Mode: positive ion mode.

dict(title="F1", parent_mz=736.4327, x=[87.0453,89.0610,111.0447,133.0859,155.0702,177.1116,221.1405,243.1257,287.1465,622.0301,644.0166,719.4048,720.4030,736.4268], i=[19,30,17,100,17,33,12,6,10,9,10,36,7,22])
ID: Fragments with one fitting formula: 155.0702 C8H11O3+, 111.0447 C6H7O2+. Retention time: 242 s.

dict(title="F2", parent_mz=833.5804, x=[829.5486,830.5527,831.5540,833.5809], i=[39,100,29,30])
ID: Tentative composition C47H82N2O8P+. Another ion of the same compound would help confirm this. Retention time: 537 s.

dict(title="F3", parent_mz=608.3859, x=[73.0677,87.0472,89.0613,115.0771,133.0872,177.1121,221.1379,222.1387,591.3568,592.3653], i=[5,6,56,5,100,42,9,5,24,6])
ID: [M+NH4]+ of C26H54O14, probably HO-PEG13-OH, OCCOCCOCCOCCOCCOCCOCCOCCOCCOCCOCCOCCOCCO. A better scan would help confirm this. Estimated probability 0.80. Retention time: 235 s.
Ranked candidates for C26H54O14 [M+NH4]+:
  HO-PEG13-OH, OCCOCCOCCOCCOCCOCCOCCOCCOCCOCCOCCOCCOCCO 0.80
  not listed 0.20
Fragment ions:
  177.1121: C8H17O4+ from *CCOCCOCCOCCO

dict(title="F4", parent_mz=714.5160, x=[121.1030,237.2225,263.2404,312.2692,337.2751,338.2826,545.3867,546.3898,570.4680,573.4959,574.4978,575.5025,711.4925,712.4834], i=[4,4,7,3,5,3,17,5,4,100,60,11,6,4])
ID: Tentative composition C39H72NO10+. This spectrum alone may not be enough to confirm it. Retention time: 634 s.

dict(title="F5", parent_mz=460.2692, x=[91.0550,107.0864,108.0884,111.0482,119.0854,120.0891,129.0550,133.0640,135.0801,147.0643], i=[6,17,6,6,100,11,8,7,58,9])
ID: Fragments with one fitting formula: 129.0550 C6H9O3+, 119.0854 C9H11+, 91.0550 C7H7+. Retention time: 379 s.

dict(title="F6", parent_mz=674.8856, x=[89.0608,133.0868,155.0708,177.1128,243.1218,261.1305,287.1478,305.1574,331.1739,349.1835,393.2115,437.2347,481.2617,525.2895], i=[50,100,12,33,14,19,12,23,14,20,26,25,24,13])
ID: Fragments with one fitting formula: 155.0708 C8H11O3+. Retention time: 264 s.

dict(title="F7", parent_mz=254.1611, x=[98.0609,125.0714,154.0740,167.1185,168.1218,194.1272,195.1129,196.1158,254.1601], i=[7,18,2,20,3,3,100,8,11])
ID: Tentatively Verpacamide A, NC(N)=NCCCC1NC(=O)C2CCCN2C1=O or a related isomer (C11H19N5O2, [M+H]+). Estimated probability 0.59. Retention time: 23 s.
Ranked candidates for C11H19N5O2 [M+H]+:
  Verpacamide A, NC(N)=NCCCC1NC(=O)C2CCCN2C1=O 0.59
  not listed 0.41
Fragment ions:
  254.1601: precursor
  195.1129: C10H15N2O2+ (loss of CH5N3)
  167.1185: C9H15N2O+ (loss of C2H5N3O)
  125.0714: C6H9N2O+
  98.0609: C5H8NO+

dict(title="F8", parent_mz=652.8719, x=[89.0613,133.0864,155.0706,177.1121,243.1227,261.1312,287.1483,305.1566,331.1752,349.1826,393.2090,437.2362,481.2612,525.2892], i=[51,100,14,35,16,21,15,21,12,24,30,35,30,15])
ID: Fragments with one fitting formula: 155.0706 C8H11O3+. Retention time: 263 s.

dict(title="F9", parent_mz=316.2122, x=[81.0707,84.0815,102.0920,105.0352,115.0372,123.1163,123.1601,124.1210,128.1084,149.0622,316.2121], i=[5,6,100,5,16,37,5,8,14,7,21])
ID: Tentative composition C16H30NO5+. This spectrum alone may not be enough to confirm it. Estimated probability 0.82. Retention time: 158 s.
Fragment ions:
  316.2121: precursor
  123.1163: C9H15+
  102.0920: C5H12NO+
  84.0815: C5H10N+
  81.0707: C6H9+

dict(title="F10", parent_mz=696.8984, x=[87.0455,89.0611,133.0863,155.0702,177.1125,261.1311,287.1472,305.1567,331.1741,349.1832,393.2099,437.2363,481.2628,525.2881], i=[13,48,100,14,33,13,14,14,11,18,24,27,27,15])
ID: Not annotated. Retention time: 267 s.

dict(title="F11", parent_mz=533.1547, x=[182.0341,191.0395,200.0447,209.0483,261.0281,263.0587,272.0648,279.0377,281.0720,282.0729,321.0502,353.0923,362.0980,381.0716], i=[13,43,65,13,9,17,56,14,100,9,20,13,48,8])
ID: Mass differences fit C6H12O6 to 353.0923, C12H20O10 to 209.0483. Retention time: 25 s.

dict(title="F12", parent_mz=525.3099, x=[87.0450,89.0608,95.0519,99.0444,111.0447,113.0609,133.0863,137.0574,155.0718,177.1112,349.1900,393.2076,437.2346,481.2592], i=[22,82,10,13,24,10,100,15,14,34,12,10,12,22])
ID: Fragments with one fitting formula: 111.0447 C6H7O2+, 99.0444 C5H7O2+. Retention time: 276 s.

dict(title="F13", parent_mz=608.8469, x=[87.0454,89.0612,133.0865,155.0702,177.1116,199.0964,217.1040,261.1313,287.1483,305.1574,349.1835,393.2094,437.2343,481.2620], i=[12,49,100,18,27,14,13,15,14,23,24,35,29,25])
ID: No annotation. Retention time: 259 s.

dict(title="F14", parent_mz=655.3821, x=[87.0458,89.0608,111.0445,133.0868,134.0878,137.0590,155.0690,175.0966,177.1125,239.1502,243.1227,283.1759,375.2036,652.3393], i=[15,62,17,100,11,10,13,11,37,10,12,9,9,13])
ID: Fragments with one fitting formula: 111.0445 C6H7O2+. Retention time: 266 s.

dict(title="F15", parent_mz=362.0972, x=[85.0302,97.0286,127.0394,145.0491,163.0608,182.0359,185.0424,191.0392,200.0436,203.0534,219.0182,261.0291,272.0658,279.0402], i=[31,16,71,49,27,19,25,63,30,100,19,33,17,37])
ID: Fragments with one fitting formula: 163.0608 C6H11O5+, 127.0394 C6H7O3+, 97.0286 C5H5O2+. Retention time: 24 s.

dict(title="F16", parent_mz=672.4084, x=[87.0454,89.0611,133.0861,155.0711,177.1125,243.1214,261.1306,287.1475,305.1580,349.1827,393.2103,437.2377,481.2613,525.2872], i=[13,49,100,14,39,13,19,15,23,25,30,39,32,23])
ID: Fragments with one fitting formula: 155.0711 C8H11O3+. Retention time: 265 s.

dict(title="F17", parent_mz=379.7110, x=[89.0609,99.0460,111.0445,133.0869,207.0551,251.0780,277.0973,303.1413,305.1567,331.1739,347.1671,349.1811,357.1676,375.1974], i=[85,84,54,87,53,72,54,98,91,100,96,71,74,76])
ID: Fragments with one fitting formula: 111.0445 C6H7O2+. Retention time: 241 s.

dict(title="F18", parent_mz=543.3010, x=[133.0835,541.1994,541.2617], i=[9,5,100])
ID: Composition C24H47O13+; not identified further. Another ion of the same compound would help confirm this. Much of the strong signal is not assigned to this ion. Retention time: 223 s.

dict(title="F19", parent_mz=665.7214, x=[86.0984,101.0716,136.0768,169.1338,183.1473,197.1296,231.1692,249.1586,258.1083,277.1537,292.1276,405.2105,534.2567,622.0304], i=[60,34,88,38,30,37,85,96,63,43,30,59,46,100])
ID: Fragments with one fitting formula: 169.1338 C9H17N2O+, 101.0716 C4H9N2O+. Retention time: 297 s.

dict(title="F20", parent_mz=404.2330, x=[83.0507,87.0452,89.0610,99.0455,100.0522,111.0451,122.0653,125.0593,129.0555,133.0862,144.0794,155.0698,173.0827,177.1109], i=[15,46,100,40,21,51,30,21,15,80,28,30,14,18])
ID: Fragments with one fitting formula: 173.0827 C9H9N4+. Retention time: 248 s.

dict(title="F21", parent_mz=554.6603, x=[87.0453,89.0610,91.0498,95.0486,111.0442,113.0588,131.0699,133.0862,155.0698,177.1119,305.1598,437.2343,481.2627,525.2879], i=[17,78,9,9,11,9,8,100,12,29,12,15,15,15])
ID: Fragments with one fitting formula: 111.0442 C6H7O2+. Retention time: 279 s.

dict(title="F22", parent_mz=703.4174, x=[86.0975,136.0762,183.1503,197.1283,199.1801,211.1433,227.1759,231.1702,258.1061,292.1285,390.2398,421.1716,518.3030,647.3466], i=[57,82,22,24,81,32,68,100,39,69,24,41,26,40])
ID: Fragments with one fitting formula: 136.0762 C8H10NO+. Retention time: 304 s.

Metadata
Source given for the study: food fermentation metagenome
MS platform: maXis
Study design: Untargeted LC-MS/MS metabolomics of a plate of fermented food samples (pickles, yogurt, tempeh, miso, bread, chocolate, salami and others) from the Global FoodOmics project. Samples are ethanol extracts with no designed treatment comparison; foods differ by type.
Preparation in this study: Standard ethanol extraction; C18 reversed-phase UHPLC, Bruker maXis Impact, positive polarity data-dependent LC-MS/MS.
Sample: method: maXis Impact, C18 RP-UHPLC, positive mode LC-MS/MS; extract: ethanol
Project: GFOP - Food - Plate4 fermented
